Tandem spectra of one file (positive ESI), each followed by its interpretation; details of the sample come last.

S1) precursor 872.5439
m/z:87.0442, i:28, label:C4H7O2+
m/z:89.0598, i:100, label:C4H9O2+ (piece *CCOCCO)
m/z:133.0861, i:61, label:C6H13O3+ (piece *CCOCCOCCO)
m/z:175.0966, i:8, label:C8H15O4+
m/z:177.1122, i:15, label:C8H17O4+ (piece *CCOCCOCCOCCO)
Call: [M+NH4]+ of C38H78O20, probably OCCOCCOCCOCCOCCOCCOCCOCCOCCOCCOCCOCCOCCOCCOCCOCCOCCOCCOCCO. Likely class: Organooxygen compounds. Retention time: 319 s.
Chance of each structure for C38H78O20 [M+NH4]+: OCCOCCOCCOCCOCCOCCOCCOCCOCCOCCOCCOCCOCCOCCOCCOCCOCCOCCOCCO 73% | other 27%

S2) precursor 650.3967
m/z:87.0442, i:18, label:C4H7O2+
m/z:89.0598, i:80, label:C4H9O2+
m/z:103.0391, i:32, label:C4H7O3+
m/z:117.0547, i:49, label:C5H9O3+
m/z:127.0754, i:100, label:C7H11O2+
m/z:133.0860, i:66, label:C6H13O3+
m/z:157.0862, i:38, label:C8H13O3+
m/z:177.1123, i:15, label:C8H17O4+
m/z:201.1121, i:21, label:C10H17O4+
m/z:245.1382, i:8, label:C12H21O5+
Call: Ion C28H60NO15+, likely [M+NH4]+ of C28H56O15; structure open. Retention time: 321 s.

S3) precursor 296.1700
m/z:87.0442, i:10, label:C4H7O2+
m/z:101.0599, i:100, label:C5H9O2+ loss of C7H17NO5
m/z:117.0547, i:64, label:C5H9O3+ loss of C7H17NO4
m/z:161.0813, i:15, label:C7H13O4+ loss of C5H13NO3
m/z:236.1295, i:10
m/z:250.1449, i:16
m/z:264.1229, i:11
m/z:278.1418, i:22
m/z:278.1763, i:12
m/z:279.1225, i:16
Call: Ion C12H26NO7+, likely [M+NH4]+ of C12H22O7; structure open. This scan alone may not settle the call. Retention time: 321 s.

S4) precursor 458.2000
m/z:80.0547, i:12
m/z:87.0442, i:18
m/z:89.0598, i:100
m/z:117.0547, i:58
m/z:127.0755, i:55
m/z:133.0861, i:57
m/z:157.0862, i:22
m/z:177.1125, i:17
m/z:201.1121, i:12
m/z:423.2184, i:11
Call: Low-mass fragments fit 157.0862 C8H13O3+, 133.0861 C6H13O3+, 127.0755 C7H11O2+, 117.0547 C5H9O3+, 89.0598 C4H9O2+, 87.0442 C4H7O2+. Formula candidates: C19H33NNaO10+, score 0.15. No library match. Retention time: 322 s.

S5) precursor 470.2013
m/z:89.0598, i:100, label:C4H9O2+
m/z:133.0860, i:48, label:C6H13O3+
m/z:166.0900, i:11
m/z:177.1124, i:18, label:C8H17O4+
m/z:188.1034, i:11
m/z:357.1331, i:10, label:C20H21O6+ loss of C2H11NO4
m/z:389.1581, i:11
m/z:417.1508, i:15
m/z:435.1649, i:19, label:C22H27O9+ loss of H2O + NH3
m/z:453.3438, i:19
Call: Ion C22H32NO10+, likely [M+NH4]+ of C22H28O10; structure open. Retention time: 323 s.

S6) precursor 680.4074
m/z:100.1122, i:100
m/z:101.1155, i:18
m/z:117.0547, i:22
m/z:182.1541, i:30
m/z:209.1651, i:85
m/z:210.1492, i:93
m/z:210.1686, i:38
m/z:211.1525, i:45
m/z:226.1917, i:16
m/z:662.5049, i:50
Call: Tentative composition C29H62NO16+. This scan alone may not settle the call. Retention time: 323 s.

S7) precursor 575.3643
m/z:81.0701, i:16, label:C6H9+
m/z:87.0443, i:19, label:C4H7O2+
m/z:89.0598, i:100, label:C4H9O2+
m/z:99.0806, i:29, label:C6H11O+
m/z:131.0703, i:4, label:C6H11O3+
m/z:133.0861, i:67, label:C6H13O3+
m/z:143.1068, i:19, label:C8H15O2+
m/z:177.1124, i:13, label:C8H17O4+
m/z:187.1332, i:9, label:C10H19O3+
Call: Ion C26H55O13+, likely [M+H]+ of C26H54O13; structure open. Likely class: Organooxygen compounds. Retention time: 323 s.
Chance of each structure for C26H54O13 [M+H]+: CCC(CO)(COCCOCCOCCOCCOCCO)COCCOCCOCCOCCOCCO (in silico) 11% | other 89%

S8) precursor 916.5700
m/z:87.0441, i:27, label:C4H7O2+
m/z:89.0599, i:100, label:C4H9O2+ (piece *CCOCCO)
m/z:133.0859, i:40, label:C6H13O3+ (piece *CCOCCOCCO)
m/z:175.0958, i:6, label:C8H15O4+
m/z:310.3648, i:7
m/z:475.1874, i:6
m/z:632.2665, i:7
Call: [M+NH4]+ of C40H82O21, probably OCCOCCOCCOCCOCCOCCOCCOCCOCCOCCOCCOCCOCCOCCOCCOCCOCCOCCOCCOCCO. Likely class: Organooxygen compounds. Retention time: 325 s.
Chance of each structure for C40H82O21 [M+NH4]+: OCCOCCOCCOCCOCCOCCOCCOCCOCCOCCOCCOCCOCCOCCOCCOCCOCCOCCOCCOCCO 75% | other 25%

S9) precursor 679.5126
m/z:100.1122, i:27, label:C6H14N+
m/z:182.1543, i:11, label:C11H20NO+
m/z:209.1652, i:30, label:C12H21N2O+
m/z:210.1491, i:33, label:C12H20NO2+
m/z:226.1918, i:6, label:C12H24N3O+
m/z:326.2804, i:7, label:C18H36N3O2+
m/z:336.2284, i:7, label:C18H30N3O3+
m/z:452.3603, i:6, label:C24H46N5O3+
m/z:661.5020, i:16, label:C36H65N6O5+ loss of H2O
m/z:679.5128, i:100, label:C36H67N6O6+ precursor
Call: [M+H]+ of C36H66N6O6; a weak lead is O=C1CCCCC(=O)NCCCCCCNC(=O)CCCCC(=O)NCCCCCCNC(=O)CCCCC(=O)NCCCCCCN1 or something close to it. Likely class: Lactams. Retention time: 325 s.
Chance of each structure for C36H66N6O6 [M+H]+: O=C1CCCCC(=O)NCCCCCCNC(=O)CCCCC(=O)NCCCCCCNC(=O)CCCCC(=O)NCCCCCCN1 35% | other 65%

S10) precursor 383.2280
m/z:81.0701, i:28, label:C6H9+
m/z:87.0442, i:10, label:C4H7O2+
m/z:89.0599, i:100, label:C4H9O2+
m/z:99.0805, i:35, label:C6H11O+
m/z:113.0962, i:11, label:C7H13O+
m/z:117.0547, i:11, label:C5H9O3+
m/z:133.0861, i:34, label:C6H13O3+
m/z:171.1019, i:22, label:C9H15O3+
m/z:177.1124, i:18, label:C8H17O4+
m/z:195.1229, i:18, label:C8H19O5+ loss of C9H16O4
Call: Ion C17H35O9+, likely [M+H]+ of C17H34O9; structure open. This scan alone may not settle the call. Retention time: 326 s.

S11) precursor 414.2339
m/z:87.0443, i:44, label:C4H7O2+
m/z:89.0598, i:28, label:C4H9O2+
m/z:99.0442, i:92, label:C5H7O2+
m/z:115.0757, i:20, label:C6H11O2+
m/z:117.0548, i:100, label:C5H9O3+
m/z:131.0706, i:19, label:C6H11O3+
m/z:133.0861, i:24, label:C6H13O3+
m/z:361.1655, i:20
m/z:379.1382, i:27
m/z:379.1766, i:23
Call: Ion C17H36NO10+, likely [M+NH4]+ of C17H32O10; structure open. This scan alone may not settle the call. Retention time: 327 s.

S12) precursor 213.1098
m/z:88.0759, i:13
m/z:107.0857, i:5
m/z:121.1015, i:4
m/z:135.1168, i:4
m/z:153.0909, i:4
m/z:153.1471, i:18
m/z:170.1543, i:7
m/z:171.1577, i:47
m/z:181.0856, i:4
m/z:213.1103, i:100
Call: Low-mass fragments fit 88.0759 C4H10NO+. Formula: undetermined. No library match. Retention time: 328 s.

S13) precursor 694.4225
m/z:87.0443, i:22, label:C4H7O2+
m/z:89.0599, i:100, label:C4H9O2+
m/z:103.0392, i:23, label:C4H7O3+
m/z:117.0547, i:43, label:C5H9O3+
m/z:127.0755, i:100, label:C7H11O2+
m/z:133.0861, i:74, label:C6H13O3+
m/z:157.0862, i:44, label:C8H13O3+
m/z:177.1125, i:15, label:C8H17O4+
m/z:201.1124, i:26, label:C10H17O4+
m/z:245.1385, i:10, label:C12H21O5+
Call: Tentative composition C30H64NO16+. Retention time: 329 s.

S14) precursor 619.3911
m/z:81.0703, i:10, label:C6H9+
m/z:87.0442, i:19, label:C4H7O2+
m/z:89.0599, i:100, label:C4H9O2+
m/z:99.0806, i:27, label:C6H11O+
m/z:131.0703, i:4, label:C6H11O3+
m/z:133.0861, i:67, label:C6H13O3+
m/z:143.1067, i:8, label:C8H15O2+
m/z:177.1124, i:17, label:C8H17O4+
m/z:187.1334, i:5, label:C10H19O3+
m/z:239.1495, i:4, label:C10H23O6+
Call: Tentative composition C28H59O14+. Retention time: 330 s.

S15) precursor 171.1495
m/z:83.0856, i:12, label:C6H11+ loss of C3H8N2O
m/z:89.0710, i:74, label:C3H9N2O+ loss of C6H10
m/z:171.1492, i:100, label:C9H19N2O+ precursor
Call: Ion C9H19N2O+, likely [M+H]+ of C9H18N2O; structure open. Retention time: 331 s.
Chance of each structure for C9H18N2O [M+H]+: 2-amino-N-cyclohexylpropanamide, CC(N)C(=O)NC1CCCCC1 8% | 2-(methylamino)-N-(1-methylcyclopentyl)acetamide, CNCC(=O)NC1(C)CCCC1 4% | 1-Cyclohexyl-3-ethylurea, CCNC(=O)NC1CCCCC1 4% | other 84%

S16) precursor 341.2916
m/z:89.0711, i:13, label:C3H9N2O+
m/z:101.0598, i:15, label:C5H9O2+
m/z:102.0631, i:8
m/z:117.0547, i:18
m/z:118.0580, i:9
m/z:171.1493, i:100, label:C9H19N2O+ loss of C9H18N2O
Call: Tentative composition C18H37N4O2+. Retention time: 334 s.

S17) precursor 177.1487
m/z:101.0962, i:100, label:C6H13O+ loss of C3H8O2
m/z:105.0701, i:8
m/z:117.0701, i:7
m/z:119.0858, i:7
m/z:121.0650, i:7
m/z:121.1011, i:8
m/z:131.0856, i:16
m/z:149.0238, i:7
m/z:149.0601, i:19
m/z:149.0963, i:8
Call: Ion C9H21O3+, likely [M+H]+ of C9H20O3; structure open. Retention time: 334 s.

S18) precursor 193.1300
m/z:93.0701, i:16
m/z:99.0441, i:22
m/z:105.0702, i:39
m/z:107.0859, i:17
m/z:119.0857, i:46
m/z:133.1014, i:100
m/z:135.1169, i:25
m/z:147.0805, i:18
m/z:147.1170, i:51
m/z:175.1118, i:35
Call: Formula: undetermined. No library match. Retention time: 335 s.

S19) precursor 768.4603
m/z:87.0442, i:14, label:C4H7O2+
m/z:89.0599, i:58, label:C4H9O2+
m/z:117.0547, i:100, label:C5H9O3+
m/z:133.0860, i:34, label:C6H13O3+
m/z:161.0809, i:5, label:C7H13O4+
m/z:177.1124, i:11, label:C8H17O4+
Call: [M+NH4]+ of C33H66O18; best candidate, uncertain: COC(=O)COCCOCCOCCOCCOCCOCCOCCOCCOCCOCCOCCOCCOCCOCCOCCO. Likely class: Carboxylic acids and derivatives. Retention time: 337 s.
Chance of each structure for C33H66O18 [M+NH4]+: COC(=O)COCCOCCOCCOCCOCCOCCOCCOCCOCCOCCOCCOCCOCCOCCOCCO 52% | O=C(O)CCOCCOCCOCCOCCOCCOCCOCCOCCOCCOCCOCCOCCOCCOCCOCCO 9% | other 39%

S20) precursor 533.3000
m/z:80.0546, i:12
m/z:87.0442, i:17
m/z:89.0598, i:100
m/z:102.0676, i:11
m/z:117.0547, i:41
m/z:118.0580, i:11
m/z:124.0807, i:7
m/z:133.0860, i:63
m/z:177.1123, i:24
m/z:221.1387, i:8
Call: [M+NH4]+ of C22H42O13; a weak lead is COC(=O)COCCOCCOCCOCCOCCOCCOCCOCCOCC(=O)OC or something close to it. Likely class: Carboxylic acids and derivatives. What was isolated is the M+1 isotope of that ion. Retention time: 337 s.

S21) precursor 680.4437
m/z:81.0701, i:11, label:C6H9+
m/z:87.0442, i:19, label:C4H7O2+
m/z:89.0598, i:100, label:C4H9O2+
m/z:99.0805, i:23, label:C6H11O+
m/z:131.0704, i:5, label:C6H11O3+
m/z:133.0860, i:77, label:C6H13O3+
m/z:143.1068, i:15, label:C8H15O2+
m/z:177.1123, i:18, label:C8H17O4+
m/z:187.1330, i:11, label:C10H19O3+
m/z:231.1593, i:5, label:C12H23O4+
Call: [M+NH4]+ of C30H62O15; a weak lead is OCCOCCOCCOCCOCCOCCOCCCCOCCOCCOCCOCCOCCOCCOCCO or something close to it. Likely class: Organooxygen compounds. Retention time: 338 s.
Chance of each structure for C30H62O15 [M+NH4]+: CCOCCOCCOCCOCCOCCOCCOCCOCCOCCOCCOCCOCCOCCOCCO 30% | OCCOCCOCCOCCOCCOCCOCCCCOCCOCCOCCOCCOCCOCCOCCO 17% | other 53%

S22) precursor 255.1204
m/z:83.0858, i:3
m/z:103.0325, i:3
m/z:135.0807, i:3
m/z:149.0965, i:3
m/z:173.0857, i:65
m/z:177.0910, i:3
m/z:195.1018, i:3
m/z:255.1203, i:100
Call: Tentative composition C11H20NaO5+. This scan alone may not settle the call. Retention time: 339 s.

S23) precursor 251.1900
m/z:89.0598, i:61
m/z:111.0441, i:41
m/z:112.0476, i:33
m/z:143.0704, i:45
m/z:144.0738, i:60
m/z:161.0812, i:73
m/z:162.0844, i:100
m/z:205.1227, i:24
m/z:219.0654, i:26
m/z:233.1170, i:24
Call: Formula: undetermined. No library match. Retention time: 339 s.

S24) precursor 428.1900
m/z:89.0598, i:43, label:C4H9O2+
m/z:99.0441, i:70, label:C5H7O2+
m/z:117.0547, i:49, label:C5H9O3+
m/z:315.1225, i:46, label:C18H19O5+ loss of C2H11NO4
m/z:333.1333, i:44, label:C18H21O6+ loss of C2H9NO3
m/z:347.1490, i:59, label:C19H23O6+ loss of CH7NO3
m/z:365.1597, i:49, label:C19H25O7+ loss of CH5NO2
m/z:375.1412, i:51
m/z:393.1519, i:100
m/z:411.1643, i:55, label:C20H27O9+ loss of NH3
Call: Ion C20H30NO9+, likely [M+NH4]+ of C20H26O9; structure open. Retention time: 339 s.

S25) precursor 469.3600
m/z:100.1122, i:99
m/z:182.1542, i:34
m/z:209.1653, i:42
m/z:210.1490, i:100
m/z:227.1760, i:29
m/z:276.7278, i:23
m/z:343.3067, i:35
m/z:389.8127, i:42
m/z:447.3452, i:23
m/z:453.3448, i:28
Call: Low-mass fragments fit 100.1122 C6H14N+. Formula: undetermined. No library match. Retention time: 340 s.

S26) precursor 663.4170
m/z:81.0701, i:7, label:C6H9+
m/z:87.0442, i:15, label:C4H7O2+
m/z:89.0598, i:100, label:C4H9O2+
m/z:99.0805, i:16, label:C6H11O+
m/z:131.0704, i:5, label:C6H11O3+
m/z:133.0860, i:80, label:C6H13O3+
m/z:143.1069, i:8, label:C8H15O2+
m/z:177.1123, i:16, label:C8H17O4+
m/z:209.2013, i:6
m/z:447.3457, i:4
Call: Ion C30H63O15+, likely [M+H]+ of C30H62O15; structure open. Likely class: Organooxygen compounds. Retention time: 341 s.

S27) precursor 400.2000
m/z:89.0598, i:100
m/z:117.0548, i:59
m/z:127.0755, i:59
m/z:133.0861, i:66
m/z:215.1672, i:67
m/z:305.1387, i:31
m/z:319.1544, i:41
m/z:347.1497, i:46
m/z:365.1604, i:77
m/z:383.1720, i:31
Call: Low-mass fragments fit 133.0861 C6H13O3+, 127.0755 C7H11O2+, 117.0548 C5H9O3+, 89.0598 C4H9O2+. Formula: undetermined. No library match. Retention time: 341 s.

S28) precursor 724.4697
m/z:81.0701, i:7, label:C6H9+
m/z:87.0442, i:19, label:C4H7O2+
m/z:89.0598, i:100, label:C4H9O2+
m/z:99.0805, i:21, label:C6H11O+
m/z:131.0704, i:6, label:C6H11O3+
m/z:133.0861, i:74, label:C6H13O3+
m/z:143.1069, i:8, label:C8H15O2+
m/z:177.1123, i:20, label:C8H17O4+
m/z:187.1330, i:5, label:C10H19O3+
m/z:707.4436, i:6, label:C32H67O16+ loss of NH3
Call: Tentative composition C32H70NO16+. Retention time: 343 s.
Chance of each structure for C32H66O16 [M+NH4]+: OCCOCCOCCOCCOCCOCCOCCOCCCCOCCOCCOCCOCCOCCOCCOCCO (in silico) 11% | CCOCCOCCOCCOCCOCCOCCOCCOCCOCCOCCOCCOCCOCCOCCOCCO 4% | other 85%

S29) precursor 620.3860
m/z:87.0442, i:16, label:C4H7O2+
m/z:89.0598, i:72, label:C4H9O2+
m/z:99.0441, i:5, label:C5H7O2+
m/z:101.0598, i:100, label:C5H9O2+
m/z:113.0598, i:10, label:C6H9O2+
m/z:117.0548, i:12, label:C5H9O3+
m/z:131.0704, i:4, label:C6H11O3+
m/z:133.0860, i:46, label:C6H13O3+
m/z:177.1124, i:11, label:C8H17O4+
Call: [M+NH4]+ of C27H54O14; best candidate, uncertain: CCOC(=O)CCOCCOCCOCCOCCOCCOCCOCCOCCOCCOCCOCCO. Retention time: 345 s.
Chance of each structure for C27H54O14 [M+NH4]+: CCOC(=O)CCOCCOCCOCCOCCOCCOCCOCCOCCOCCOCCOCCO 51% | CCC(=O)OCCOCCOCCOCCOCCOCCOCCOCCOCCOCCOCCOCCO (in silico) 3% | other 46%

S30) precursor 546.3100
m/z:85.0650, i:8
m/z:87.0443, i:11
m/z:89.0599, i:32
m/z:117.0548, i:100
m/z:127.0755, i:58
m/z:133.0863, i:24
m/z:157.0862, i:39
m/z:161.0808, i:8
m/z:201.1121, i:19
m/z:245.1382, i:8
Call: Formula candidates: C27H48NO8S+, score 0.84. If C27H48NO8S+: fragment formulas: 245.1382 C12H21O5+, 201.1121 C10H17O4+, 161.0808 C7H13O4+, 157.0862 C8H13O3+, 127.0755 C7H11O2+, 117.0548 C5H9O3+, 87.0443 C4H7O2+, 85.0650 C5H9O+. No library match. Retention time: 345 s.

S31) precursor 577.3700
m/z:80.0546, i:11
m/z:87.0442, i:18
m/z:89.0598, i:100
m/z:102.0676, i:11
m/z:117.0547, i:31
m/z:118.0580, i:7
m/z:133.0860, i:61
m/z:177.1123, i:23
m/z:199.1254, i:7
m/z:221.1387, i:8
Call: Low-mass fragments fit 133.0860 C6H13O3+, 117.0547 C5H9O3+, 89.0598 C4H9O2+, 87.0442 C4H7O2+. Formula candidates: C28H53N2O10+, score 0.26. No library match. Retention time: 346 s.

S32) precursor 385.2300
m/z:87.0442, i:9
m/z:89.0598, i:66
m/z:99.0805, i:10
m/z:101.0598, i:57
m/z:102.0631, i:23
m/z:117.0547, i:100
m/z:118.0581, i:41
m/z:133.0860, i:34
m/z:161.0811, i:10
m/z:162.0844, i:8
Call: Low-mass fragments fit 161.0811 C7H13O4+, 133.0860 C6H13O3+, 117.0547 C5H9O3+, 101.0598 C5H9O2+, 99.0805 C6H11O+, 89.0598 C4H9O2+, 87.0442 C4H7O2+. Formula: undetermined. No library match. Retention time: 347 s.

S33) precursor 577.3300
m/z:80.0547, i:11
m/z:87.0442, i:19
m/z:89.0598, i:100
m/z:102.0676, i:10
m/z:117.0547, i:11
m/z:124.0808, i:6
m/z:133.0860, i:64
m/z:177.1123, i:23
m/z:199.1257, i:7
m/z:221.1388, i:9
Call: Low-mass fragments fit 133.0860 C6H13O3+, 117.0547 C5H9O3+, 89.0598 C4H9O2+, 87.0442 C4H7O2+. Formula candidates: C32H50O7P+, score 0.30. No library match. Retention time: 348 s.

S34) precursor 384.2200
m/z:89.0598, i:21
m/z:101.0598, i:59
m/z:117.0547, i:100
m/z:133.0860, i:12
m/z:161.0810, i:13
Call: Low-mass fragments fit 161.0810 C7H13O4+, 133.0860 C6H13O3+, 117.0547 C5H9O3+, 101.0598 C5H9O2+, 89.0598 C4H9O2+. Formula candidates: C20H34NO4S+, score 0.38. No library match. Retention time: 348 s.

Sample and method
Source given for the study: environmental samples
Acquired on: Q Exactive
Preparation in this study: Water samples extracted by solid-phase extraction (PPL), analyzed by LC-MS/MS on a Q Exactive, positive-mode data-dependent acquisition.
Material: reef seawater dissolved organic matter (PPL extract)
Setting: coral reef, Moorea
Extract: solid-phase extraction (PPL)
Study: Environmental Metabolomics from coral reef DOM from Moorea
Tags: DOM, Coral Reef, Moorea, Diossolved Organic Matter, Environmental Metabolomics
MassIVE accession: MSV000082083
